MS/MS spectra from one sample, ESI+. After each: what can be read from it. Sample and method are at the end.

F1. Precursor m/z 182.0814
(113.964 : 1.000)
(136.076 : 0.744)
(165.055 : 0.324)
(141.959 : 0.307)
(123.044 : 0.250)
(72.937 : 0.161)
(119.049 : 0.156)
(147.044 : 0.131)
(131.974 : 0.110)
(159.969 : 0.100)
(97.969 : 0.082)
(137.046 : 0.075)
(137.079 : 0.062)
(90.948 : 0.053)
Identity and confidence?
Composition C9H12NO3+; not identified further. Possibly formed in the source. Much of the strong signal is not assigned to this ion. Observed at 0.5 min.

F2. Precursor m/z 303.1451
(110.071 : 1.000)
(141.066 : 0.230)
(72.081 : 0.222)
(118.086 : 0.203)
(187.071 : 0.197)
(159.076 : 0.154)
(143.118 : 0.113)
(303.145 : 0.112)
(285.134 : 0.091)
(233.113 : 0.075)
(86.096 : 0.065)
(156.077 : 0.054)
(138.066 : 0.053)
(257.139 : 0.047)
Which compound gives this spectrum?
[M+H]+ of C15H18N4O3; a weak lead is Histidinyl-Phenylalanine, NC(Cc1cnc[nH]1)C(=O)NC(Cc1ccccc1)C(=O)O or something close to it. Likely class: Carboxylic acids and derivatives. (p = 0.51). Observed at 0.4 min.
Chance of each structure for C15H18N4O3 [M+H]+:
- Histidinyl-Phenylalanine, NC(Cc1cnc[nH]1)C(=O)NC(Cc1ccccc1)C(=O)O (0.14)
- Phe-his, NC(Cc1ccccc1)C(=O)NC(Cc1cnc[nH]1)C(=O)O (0.06)
- other (0.80)
Peak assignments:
- 72.081: C4H10N+
- 86.096: C5H12N+
- 110.071: C5H8N3+ (loss of C10H11NO3)
- 118.086: C5H12NO2+ (loss of C10H7N3O)
- 138.066: C6H8N3O+ (loss of C9H11NO2)
- 141.066: C6H9N2O2+ (loss of C9H10N2O)
- 143.118: C7H15N2O+ (loss of C8H4N2O2)
- 156.077: C6H10N3O2+ (loss of C9H9NO)
- 159.076: C6H11N2O3+ (loss of C9H8N2)
- 257.139: C14H17N4O+ (loss of CH2O2)
- 285.134: C15H17N4O2+ (loss of H2O)
- 303.145: C15H19N4O3+ (precursor)

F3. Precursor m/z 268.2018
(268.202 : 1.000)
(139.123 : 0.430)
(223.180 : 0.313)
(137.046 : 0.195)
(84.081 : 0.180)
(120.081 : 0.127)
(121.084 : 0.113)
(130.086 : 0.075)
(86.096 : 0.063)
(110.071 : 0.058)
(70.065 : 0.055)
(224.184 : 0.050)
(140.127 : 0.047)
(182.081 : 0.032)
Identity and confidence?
Losses from the precursor: CH3NO to 223.180. By mass alone: 139.123 C8H15N2+, 130.086 C6H12NO2+, 120.081 C8H10N+, 110.071 C5H8N3+, 86.096 C5H12N+, 84.081 C5H10N+, 70.065 C4H8N+. Observed at 0.5 min.

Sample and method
Source: Mus sp.
Mass spectrometer: Q Exactive
Material: small intestine lumen contents
Title: Mice GI lumen contents
